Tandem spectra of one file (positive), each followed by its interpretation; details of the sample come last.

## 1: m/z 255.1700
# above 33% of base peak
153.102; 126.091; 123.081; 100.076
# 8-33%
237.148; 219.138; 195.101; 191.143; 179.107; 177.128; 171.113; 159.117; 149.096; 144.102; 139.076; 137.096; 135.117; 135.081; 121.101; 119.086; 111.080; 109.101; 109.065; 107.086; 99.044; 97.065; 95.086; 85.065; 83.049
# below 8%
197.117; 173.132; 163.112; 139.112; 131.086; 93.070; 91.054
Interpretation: Low-mass fragments fit 173.132 C13H17+, 171.113 C8H15N2O2+, 163.112 C11H15O+, 153.102 C8H13N2O+, 149.096 C10H13O+, 144.102 C7H14NO2+, 139.112 C9H15O+, 139.076 C8H11O2+, 137.096 C9H13O+, 135.117 C10H15+, 135.081 C9H11O+, 126.091 C7H12NO+, 123.081 C8H11O+, 121.101 C9H13+, 119.086 C9H11+, 111.080 C7H11O+, 109.101 C8H13+, 109.065 C7H9O+, 107.086 C8H11+, 100.076 C5H10NO+, 99.044 C5H7O2+, 97.065 C6H9O+, 95.086 C7H11+, 93.070 C7H9+, 91.054 C7H7+, 85.065 C5H9O+, 83.049 C5H7O+. Tentative formulas, best first: C13H23N2O3+ (score 0.33, explains 92%). RT = 438 s

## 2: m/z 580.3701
# above 33% of base peak
133.086 [C6H13O3+]; 91.054 [C7H7+]; 89.060 [C4H9O2+]; 87.044 [C4H7O2+]
# 8-33%
177.113 [C8H17O4+]; 175.097 [C8H15O4+]; 131.070 [C6H11O3+]; 101.060 [C5H9O2+]
# below 8%
505.301 [C25H45O10+ (C3H9NO lost)]; 447.346; 223.133; 219.122; 117.091 [C6H13O2+]; 117.070; 113.060
Interpretation: Tentatively OCCOCCOCCCOCCOCCOCCOCCOCCOCCOCCOCc1ccccc1 or a related isomer (C28H50O11, [M+NH4]+). Class: Benzene and substituted derivatives. RT = 442 s

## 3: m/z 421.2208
# above 33% of base peak
421.223 [C21H34NaO7+ precursor]
# 8-33%
237.110 [C11H18NaO4+]
# below 8%
403.217; 403.171; 389.209; 389.163; 385.162; 371.147; 363.180; 359.180; 347.749; 333.206 [C20H29O4+ (CH5NaO3 lost)]; 325.144; 307.173; 298.258; 297.147; 277.143; 241.123; 239.002; 237.133; 223.148; 207.101 [C12H15O3+]; 201.128 [C14H17O+]; 175.150; 173.098; 171.117 [C13H15+]; 139.076; 135.081; 133.102; 123.081 [C8H11O+]; 121.065; 113.060; 109.101; 109.065 [C7H9O+]; 107.085 [C8H11+]; 91.055 [C7H7+]
Interpretation: Ion formula probably C21H34NaO7+. A better scan would help confirm this. RT = 443 s

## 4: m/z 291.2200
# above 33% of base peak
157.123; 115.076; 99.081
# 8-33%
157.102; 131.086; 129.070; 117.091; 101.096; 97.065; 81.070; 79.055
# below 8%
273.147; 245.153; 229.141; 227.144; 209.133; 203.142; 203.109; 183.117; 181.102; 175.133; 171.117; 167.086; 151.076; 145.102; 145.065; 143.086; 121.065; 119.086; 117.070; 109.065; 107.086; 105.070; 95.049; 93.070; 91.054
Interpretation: Low-mass fragments fit 101.096 C6H13O+, 99.081 C6H11O+, 91.054 C7H7+, 81.070 C6H9+, 79.055 C6H7+. RT = 444 s

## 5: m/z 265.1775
# above 33% of base peak
265.178 [C14H26NaO3+ precursor]
# 8-33%
247.133; 220.179; 219.139; 205.122; 187.112; 159.118 [C12H15+]; 153.091 [C9H13O2+]; 149.096; 145.102 [C11H13+]; 139.076 [C8H11O2+]; 139.038 [C5H8NaO3+]; 135.080 [C9H11O+]; 133.101 [C10H13+]; 123.081 [C8H11O+]; 121.101 [C9H13+]; 119.086 [C9H11+]; 111.080 [C7H11O+]; 111.044 [C6H7O2+]; 109.065 [C7H9O+]; 107.086 [C8H11+]; 105.070 [C8H9+]; 97.065 [C6H9O+]; 95.086 [C7H11+]; 93.070 [C7H9+]
# below 8%
229.123; 207.137 [C11H20NaO2+ (C3H6O lost)]; 207.101; 201.127; 191.107; 173.133 [C13H17+ (CH9NaO3 lost)]; 163.112 [C11H15O+]; 131.086 [C10H11+]; 121.065 [C8H9O+]; 109.101 [C8H13+]; 81.070 [C6H9+]
Interpretation: Ion formula probably C14H26NaO3+. A better scan would help confirm this. RT = 445 s

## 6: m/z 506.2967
# above 33% of base peak
91.054 [C7H7+]; 87.044 [C4H7O2+]
# 8-33%
175.097 [C8H15O4+]; 133.086 [C6H13O3+]; 131.071 [C6H11O3+]; 89.060 [C4H9O2+]
# below 8%
447.348; 373.224; 283.176; 223.134; 207.102; 177.112 [C8H17O4+]; 117.070; 117.055 [C5H9O3+]; 103.076; 103.039
Interpretation: Tentatively COC(=O)COCCOCCOCCOCCOCCOCCOCCOCc1ccccc1 or a related isomer (C24H40O10, [M+NH4]+). RT = 445 s.
Chance of each structure for C24H40O10 [M+NH4]+: COC(=O)COCCOCCOCCOCCOCCOCCOCCOCc1ccccc1 16%; O=C(CCOCCOCCOCCOCCOCCOCCOCCO)OCc1ccccc1 14%; O=C(O)CCOCCOCCOCCOCCOCCOCCOCCOCc1ccccc1 12%; other 58%

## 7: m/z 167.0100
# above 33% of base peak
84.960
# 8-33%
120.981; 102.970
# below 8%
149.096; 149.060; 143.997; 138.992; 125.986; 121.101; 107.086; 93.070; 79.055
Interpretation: Reads as calcium adduct ion (CaC3H8N2O2Na+). RT = 447 s

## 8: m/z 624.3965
# above 33% of base peak
133.086 [C6H13O3+]; 91.054 [C7H7+]; 89.060 [C4H9O2+]; 87.044 [C4H7O2+]
# 8-33%
131.070 [C6H11O3+]; 101.060 [C5H9O2+]
# below 8%
264.797; 177.113 [C8H17O4+]; 175.097 [C8H15O4+]; 140.069; 136.125; 127.076; 117.091 [C6H13O2+]; 113.060 [C6H9O2+]; 103.893; 95.049
Interpretation: C30H58NO12+; most likely C30H54O12 as [M+NH4]+. No structure assigned. Class: Benzene and substituted derivatives. RT = 447 s

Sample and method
Source: Pseudo-nitzschia multiseries
MS platform: Q-Exactive
Material: culture dissolved organic matter
Extract: filtered (DOM)
Project: Pseudonitzschia Metabolomes
Tags: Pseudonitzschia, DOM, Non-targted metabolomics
